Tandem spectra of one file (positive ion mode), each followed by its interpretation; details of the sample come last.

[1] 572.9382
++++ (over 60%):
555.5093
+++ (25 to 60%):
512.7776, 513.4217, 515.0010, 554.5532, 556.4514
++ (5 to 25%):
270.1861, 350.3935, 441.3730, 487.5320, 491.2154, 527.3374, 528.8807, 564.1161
Reads as inorganic or metal-containing ion. A better scan would help confirm this. Confidence 0.68. Observed at 81.6 min.

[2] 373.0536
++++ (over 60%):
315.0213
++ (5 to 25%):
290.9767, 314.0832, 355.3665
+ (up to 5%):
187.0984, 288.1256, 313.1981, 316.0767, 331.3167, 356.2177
Reads as inorganic or metal-containing ion. A better scan would help confirm this. Confidence 0.78. Observed at 84.0 min.

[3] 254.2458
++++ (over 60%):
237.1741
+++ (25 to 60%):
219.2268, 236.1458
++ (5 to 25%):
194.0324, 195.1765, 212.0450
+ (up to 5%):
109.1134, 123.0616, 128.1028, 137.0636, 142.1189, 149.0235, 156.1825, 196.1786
The ion is C16H32NO+. A better scan would help confirm this. Much of the strong signal is not assigned to this ion. Observed at 84.1 min.

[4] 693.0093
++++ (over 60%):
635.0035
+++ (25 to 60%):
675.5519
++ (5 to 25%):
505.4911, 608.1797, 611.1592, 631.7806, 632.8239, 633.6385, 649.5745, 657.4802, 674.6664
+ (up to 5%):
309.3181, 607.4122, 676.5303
Reads as inorganic or metal-containing ion. A better scan would help confirm this. Confidence 0.78. Observed at 85.1 min.

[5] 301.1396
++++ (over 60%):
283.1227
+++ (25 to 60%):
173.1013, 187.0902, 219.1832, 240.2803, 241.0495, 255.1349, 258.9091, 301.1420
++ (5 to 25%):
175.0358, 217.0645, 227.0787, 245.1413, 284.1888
Mass differences fit CH2O2 to 255.1349. Ion formula probably C16H22NaO4+. This ion alone may not settle the call. Much of the strong signal is not assigned to this ion. Observed at 87.7 min.

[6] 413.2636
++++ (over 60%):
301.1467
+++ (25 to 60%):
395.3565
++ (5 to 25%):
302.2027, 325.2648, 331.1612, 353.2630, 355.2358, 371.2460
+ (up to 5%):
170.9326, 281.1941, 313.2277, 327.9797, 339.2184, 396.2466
Ion formula probably C24H38NaO4+. Observed at 90.0 min.

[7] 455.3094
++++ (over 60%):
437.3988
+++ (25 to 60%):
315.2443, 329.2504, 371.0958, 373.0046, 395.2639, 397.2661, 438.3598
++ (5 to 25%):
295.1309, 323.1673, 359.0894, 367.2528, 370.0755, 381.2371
Ion formula probably C27H44NaO4+. A better scan would help confirm this. Observed at 90.0 min.

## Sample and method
Organism or sample type: Homo sapiens
MS platform: LTQ Orbitrap Velos
Study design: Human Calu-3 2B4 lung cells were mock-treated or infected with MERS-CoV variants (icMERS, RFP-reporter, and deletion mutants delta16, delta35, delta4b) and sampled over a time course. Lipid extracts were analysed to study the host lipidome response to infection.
Method: lipidomics, positive mode
Treatment: icMERS-CoV infection
Time: 3 hours
Material: Calu-3 2B4 cells
Title: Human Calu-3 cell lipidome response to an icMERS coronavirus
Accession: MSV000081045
